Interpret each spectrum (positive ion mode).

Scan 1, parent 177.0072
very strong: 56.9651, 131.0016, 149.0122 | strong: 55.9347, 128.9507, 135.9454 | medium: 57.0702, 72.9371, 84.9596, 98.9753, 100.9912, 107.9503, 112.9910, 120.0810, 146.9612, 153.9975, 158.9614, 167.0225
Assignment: Likely inorganic or metal-containing ion. Elutes at 2.1 min.

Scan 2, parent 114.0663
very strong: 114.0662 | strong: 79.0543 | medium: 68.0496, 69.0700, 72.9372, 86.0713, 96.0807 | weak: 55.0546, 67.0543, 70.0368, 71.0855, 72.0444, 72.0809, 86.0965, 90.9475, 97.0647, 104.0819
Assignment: Ion formula C4H8N3O+; adduct and structure open. Elutes at 2.1 min.

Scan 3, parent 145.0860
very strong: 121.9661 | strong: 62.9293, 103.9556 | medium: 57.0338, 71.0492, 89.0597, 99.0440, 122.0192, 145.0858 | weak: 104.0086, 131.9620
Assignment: Ion formula C7H13O3+; adduct and structure open. A better scan would help confirm this. Much of the strong signal is not assigned to this ion. Elutes at 2.0 min.

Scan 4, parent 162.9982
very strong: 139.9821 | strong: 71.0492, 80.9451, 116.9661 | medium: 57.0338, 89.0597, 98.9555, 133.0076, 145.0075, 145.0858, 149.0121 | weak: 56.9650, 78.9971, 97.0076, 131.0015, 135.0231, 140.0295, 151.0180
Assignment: Likely inorganic or metal-containing ion. A better scan would help confirm this. Elutes at 2.1 min.

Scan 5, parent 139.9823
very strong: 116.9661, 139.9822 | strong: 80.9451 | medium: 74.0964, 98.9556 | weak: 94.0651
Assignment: Likely inorganic or metal-containing ion. Elutes at 2.1 min.

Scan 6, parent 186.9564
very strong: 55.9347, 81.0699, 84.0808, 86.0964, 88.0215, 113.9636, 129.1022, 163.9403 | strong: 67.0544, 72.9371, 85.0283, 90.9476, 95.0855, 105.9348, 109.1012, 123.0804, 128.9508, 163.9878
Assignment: Likely inorganic or metal-containing ion. Elutes at 2.0 min.

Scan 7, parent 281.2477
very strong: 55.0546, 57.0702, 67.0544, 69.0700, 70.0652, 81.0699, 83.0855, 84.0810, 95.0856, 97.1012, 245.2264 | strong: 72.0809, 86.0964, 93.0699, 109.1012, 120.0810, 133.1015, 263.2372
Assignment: Neutral losses: H2O to 263.2372, 2 H2O to 245.2264. Fragments with one fitting formula: 109.1012 C8H13+, 97.1012 C7H13+, 95.0856 C7H11+, 93.0699 C7H9+, 83.0855 C6H11+, 81.0699 C6H9+, 72.0809 C4H10N+, 70.0652 C4H8N+, 69.0700 C5H9+, 67.0544 C5H7+, 57.0702 C4H9+, 55.0546 C4H7+. Possible markers: 70.0652 (proline immonium). Elutes at 2.1 min.

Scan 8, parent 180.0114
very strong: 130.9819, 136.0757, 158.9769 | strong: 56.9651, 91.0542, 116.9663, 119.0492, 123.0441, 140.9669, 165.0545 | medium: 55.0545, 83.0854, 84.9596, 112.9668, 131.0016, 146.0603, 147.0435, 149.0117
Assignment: Not annotated. Elutes at 2.0 min.

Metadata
Sample origin: Mus musculus
Instrument: Q Exactive
Study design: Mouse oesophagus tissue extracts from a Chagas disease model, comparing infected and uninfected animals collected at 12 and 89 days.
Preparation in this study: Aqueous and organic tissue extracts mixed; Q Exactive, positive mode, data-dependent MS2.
Material: oesophagus tissue
Method: Q Exactive, positive mode, ddMS2
Extract: aqueous and organic extracts mixed
Dataset: Mice GIMap Oesophagus Positive
